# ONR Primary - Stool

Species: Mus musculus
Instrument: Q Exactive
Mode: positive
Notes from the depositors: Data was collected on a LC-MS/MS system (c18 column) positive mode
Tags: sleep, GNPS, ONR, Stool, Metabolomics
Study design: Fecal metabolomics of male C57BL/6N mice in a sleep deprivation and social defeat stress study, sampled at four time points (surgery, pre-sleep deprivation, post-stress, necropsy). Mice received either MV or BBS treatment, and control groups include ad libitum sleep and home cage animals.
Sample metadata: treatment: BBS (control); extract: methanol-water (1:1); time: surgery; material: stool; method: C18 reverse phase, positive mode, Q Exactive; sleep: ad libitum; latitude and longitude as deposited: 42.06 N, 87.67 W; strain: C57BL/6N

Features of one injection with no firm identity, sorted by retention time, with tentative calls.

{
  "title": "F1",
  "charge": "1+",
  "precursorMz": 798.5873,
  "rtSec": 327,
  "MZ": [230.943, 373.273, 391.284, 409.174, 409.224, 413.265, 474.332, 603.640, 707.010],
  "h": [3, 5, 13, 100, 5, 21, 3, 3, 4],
  "ann": ["", "C24H37O3+", "C24H39O4+", "C20H27NO8+•", "", "", "", "", ""]
}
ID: Tentatively 12-Ketolithocholic acid, CC(CCC(=O)O)C1CCC2C3CCC4CC(O)CCC4(C)C3CC(=O)C12C or a related isomer (C24H38O4, [2M+NH4]+). Another ion of the same compound would help confirm this.

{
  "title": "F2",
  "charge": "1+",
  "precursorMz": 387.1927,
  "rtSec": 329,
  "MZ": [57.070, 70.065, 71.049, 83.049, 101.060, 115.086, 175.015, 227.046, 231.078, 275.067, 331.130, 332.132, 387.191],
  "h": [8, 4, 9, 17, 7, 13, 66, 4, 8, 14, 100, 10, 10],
  "ann": ["C4H9+", "", "C4H7O+", "C5H7O+", "C5H9O2+", "C5H11N2O+", "", "C12H7N2O3+", "", "C13H11N2O5+", "C17H19N2O5+ (loss of C4H8)", "", "precursor"]
}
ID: Ion formula probably C21H27N2O5+.

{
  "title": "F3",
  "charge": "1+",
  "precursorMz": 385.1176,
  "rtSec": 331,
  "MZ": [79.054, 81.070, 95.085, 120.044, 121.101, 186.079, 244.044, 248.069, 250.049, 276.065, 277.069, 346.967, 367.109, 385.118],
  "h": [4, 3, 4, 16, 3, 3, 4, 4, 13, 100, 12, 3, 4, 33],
  "ann": ["", "", "", "C7H6NO+", "", "", "", "", "C15H8NO3+", "C17H10NO3+", "", "", "", "precursor"]
}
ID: Likely formula C23H16N2O4 ([M+H]+, ion C23H17N2O4+).
Candidates for C23H16N2O4 [M+H]+, with the chance of each: O=C1C2=CN(c3ccc(O)cc3)C(=O)c3ccccc3NC2Oc2ccccc21, p=0.11; O=C1c2ccccc2NC(c2coc3ccccc3c2=O)N1c1ccccc1O (in silico), p=0.04; none of these, p=0.85
